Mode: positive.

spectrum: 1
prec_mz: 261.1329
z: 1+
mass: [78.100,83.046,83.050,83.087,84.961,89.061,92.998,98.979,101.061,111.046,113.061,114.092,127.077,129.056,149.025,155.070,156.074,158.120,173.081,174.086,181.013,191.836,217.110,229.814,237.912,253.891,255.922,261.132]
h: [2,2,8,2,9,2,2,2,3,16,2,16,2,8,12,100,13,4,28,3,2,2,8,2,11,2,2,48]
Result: Likely magnesium adduct ion: MgC12H19N3O2+. RT = 68 s

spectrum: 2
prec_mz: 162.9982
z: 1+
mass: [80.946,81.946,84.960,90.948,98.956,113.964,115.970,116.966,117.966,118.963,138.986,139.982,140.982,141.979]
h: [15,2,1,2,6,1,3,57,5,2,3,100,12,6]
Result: Likely inorganic or metal-containing ion. RT = 75 s

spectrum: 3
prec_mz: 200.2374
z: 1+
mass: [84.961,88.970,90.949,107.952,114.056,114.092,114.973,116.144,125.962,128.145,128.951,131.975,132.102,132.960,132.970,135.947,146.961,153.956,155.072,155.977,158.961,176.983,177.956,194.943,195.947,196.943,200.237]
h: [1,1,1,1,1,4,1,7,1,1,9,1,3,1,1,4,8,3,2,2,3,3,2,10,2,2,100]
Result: Best ion formula, uncertain: C13H30N+. A better scan would help confirm this. RT = 76 s

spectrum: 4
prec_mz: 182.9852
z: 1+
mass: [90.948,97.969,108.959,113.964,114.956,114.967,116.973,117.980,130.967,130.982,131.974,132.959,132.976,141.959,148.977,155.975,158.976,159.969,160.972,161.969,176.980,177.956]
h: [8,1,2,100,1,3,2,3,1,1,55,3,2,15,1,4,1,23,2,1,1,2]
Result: Likely inorganic or metal-containing ion. RT = 78 s

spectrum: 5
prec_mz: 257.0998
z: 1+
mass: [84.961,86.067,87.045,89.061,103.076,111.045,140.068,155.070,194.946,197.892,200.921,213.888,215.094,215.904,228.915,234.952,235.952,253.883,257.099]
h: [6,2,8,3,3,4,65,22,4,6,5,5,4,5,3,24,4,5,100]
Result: Best ion formula, uncertain: C10H18NaO6+. This ion alone may not settle the call. RT = 81 s

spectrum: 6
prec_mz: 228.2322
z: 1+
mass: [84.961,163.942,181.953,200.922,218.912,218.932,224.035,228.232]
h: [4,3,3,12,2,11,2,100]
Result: Likely inorganic or metal-containing ion. A better scan would help confirm this. RT = 83 s

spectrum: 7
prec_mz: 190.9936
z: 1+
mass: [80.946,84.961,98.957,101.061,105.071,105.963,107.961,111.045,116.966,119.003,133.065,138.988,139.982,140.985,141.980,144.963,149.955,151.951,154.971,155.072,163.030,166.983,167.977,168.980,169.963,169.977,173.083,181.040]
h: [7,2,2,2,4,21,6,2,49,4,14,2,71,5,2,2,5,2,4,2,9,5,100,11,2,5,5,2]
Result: Likely inorganic or metal-containing ion. RT = 85 s

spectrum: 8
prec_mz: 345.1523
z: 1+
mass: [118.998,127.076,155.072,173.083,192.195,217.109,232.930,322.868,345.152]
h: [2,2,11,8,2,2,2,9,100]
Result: Best ion formula, uncertain: C14H26NaO8+. This ion alone may not settle the call. RT = 86 s

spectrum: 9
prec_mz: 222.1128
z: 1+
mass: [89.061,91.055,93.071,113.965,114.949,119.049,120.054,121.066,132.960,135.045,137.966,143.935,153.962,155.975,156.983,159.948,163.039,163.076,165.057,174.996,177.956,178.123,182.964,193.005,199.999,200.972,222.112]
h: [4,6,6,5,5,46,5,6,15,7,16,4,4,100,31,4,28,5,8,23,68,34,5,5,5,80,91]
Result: Losses from the precursor: CO2 to 178.123, C3H9N to 163.039. The ion is C12H16NO3+. A better scan would help confirm this. Much of the strong signal is not assigned to this ion. RT = 86 s

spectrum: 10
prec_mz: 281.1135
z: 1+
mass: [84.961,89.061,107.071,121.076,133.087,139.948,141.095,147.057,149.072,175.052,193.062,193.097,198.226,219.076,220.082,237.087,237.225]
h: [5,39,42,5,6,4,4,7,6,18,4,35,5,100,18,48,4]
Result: Low-mass fragments fit 89.061 C4H9O2+. Commonly read as 89.061 (polyethylene glycol unit), though other structures fit. Formula candidates: C13H17N2O5+ (score 0.63, explains 78%). Top candidate: [M+H]+ of C13H16N2O5. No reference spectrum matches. RT = 88 s

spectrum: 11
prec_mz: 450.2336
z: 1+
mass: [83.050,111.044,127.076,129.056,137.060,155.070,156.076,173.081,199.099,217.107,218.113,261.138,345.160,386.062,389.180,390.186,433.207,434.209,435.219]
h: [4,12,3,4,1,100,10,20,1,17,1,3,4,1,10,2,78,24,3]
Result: Losses from the precursor: NH3 to 433.207. [M+NH4]+ of C20H32O10, probably 1,4,7,14,17,20-hexaoxacyclohexacosane-8,13,21,26-tetrone, O=C1CCCCC(=O)OCCOCCOC(=O)CCCCC(=O)OCCOCCO1. Class: Carboxylic acids and derivatives. RT = 88 s.
Possible structures for C20H32O10 [M+NH4]+ (probability): 1,4,7,14,17,20-hexaoxacyclohexacosane-8,13,21,26-tetrone, O=C1CCCCC(=O)OCCOCCOC(=O)CCCCC(=O)OCCOCCO1 (0.74) | other (0.26)

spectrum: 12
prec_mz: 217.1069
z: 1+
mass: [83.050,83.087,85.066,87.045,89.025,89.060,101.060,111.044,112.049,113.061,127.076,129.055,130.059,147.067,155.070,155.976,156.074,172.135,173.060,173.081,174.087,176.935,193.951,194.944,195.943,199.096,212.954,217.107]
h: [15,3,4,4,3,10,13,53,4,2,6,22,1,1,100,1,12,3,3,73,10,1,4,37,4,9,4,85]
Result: Best ion formula, uncertain: C10H17O5+. RT = 91 s

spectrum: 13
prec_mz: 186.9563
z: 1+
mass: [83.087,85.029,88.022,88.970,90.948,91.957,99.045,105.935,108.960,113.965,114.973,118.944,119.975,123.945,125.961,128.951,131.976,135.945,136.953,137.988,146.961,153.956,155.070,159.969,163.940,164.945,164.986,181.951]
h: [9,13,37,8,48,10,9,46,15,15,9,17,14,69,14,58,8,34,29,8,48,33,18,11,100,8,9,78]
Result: Likely inorganic or metal-containing ion. RT = 91 s

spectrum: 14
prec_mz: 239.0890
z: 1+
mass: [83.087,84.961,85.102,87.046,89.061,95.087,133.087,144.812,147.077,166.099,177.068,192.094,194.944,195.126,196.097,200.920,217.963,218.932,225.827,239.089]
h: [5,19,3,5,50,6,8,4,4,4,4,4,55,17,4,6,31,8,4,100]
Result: Best ion formula, uncertain: C10H16NaO5+. This ion alone may not settle the call. RT = 93 s

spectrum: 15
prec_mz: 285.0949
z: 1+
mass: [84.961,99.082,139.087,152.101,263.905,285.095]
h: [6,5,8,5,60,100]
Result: Best ion formula, uncertain: C11H18NaO7+. This ion alone may not settle the call. RT = 100 s

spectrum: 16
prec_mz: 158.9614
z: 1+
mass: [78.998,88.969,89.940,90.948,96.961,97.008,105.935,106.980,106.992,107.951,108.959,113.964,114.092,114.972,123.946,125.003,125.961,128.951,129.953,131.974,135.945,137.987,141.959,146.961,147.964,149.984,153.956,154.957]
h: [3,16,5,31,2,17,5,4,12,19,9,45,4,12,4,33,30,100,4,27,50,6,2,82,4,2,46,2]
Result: Likely inorganic or metal-containing ion. RT = 101 s

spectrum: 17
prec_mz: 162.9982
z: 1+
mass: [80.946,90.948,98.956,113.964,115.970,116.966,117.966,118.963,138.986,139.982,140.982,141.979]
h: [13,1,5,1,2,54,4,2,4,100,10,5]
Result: Likely inorganic or metal-containing ion. RT = 102 s

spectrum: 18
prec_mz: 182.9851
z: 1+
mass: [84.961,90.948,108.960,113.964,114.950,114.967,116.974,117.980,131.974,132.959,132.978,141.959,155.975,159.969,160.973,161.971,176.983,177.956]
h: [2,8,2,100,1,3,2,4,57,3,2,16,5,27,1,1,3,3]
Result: Likely inorganic or metal-containing ion. RT = 106 s

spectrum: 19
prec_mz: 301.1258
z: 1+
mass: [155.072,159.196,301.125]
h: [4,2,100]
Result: C13H18N4NaO3+; most likely C13H18N4O3 as [M+Na]+. No structure assigned. This ion alone may not settle the call. RT = 108 s

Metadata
Organism: Homo sapiens
Instrument: Q Exactive
Study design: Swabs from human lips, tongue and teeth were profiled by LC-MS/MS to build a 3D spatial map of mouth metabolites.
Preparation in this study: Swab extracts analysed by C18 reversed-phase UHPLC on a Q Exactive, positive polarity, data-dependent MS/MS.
Method: C18 RP-UHPLC, Q Exactive, positive mode
Material: mouth swab
Study: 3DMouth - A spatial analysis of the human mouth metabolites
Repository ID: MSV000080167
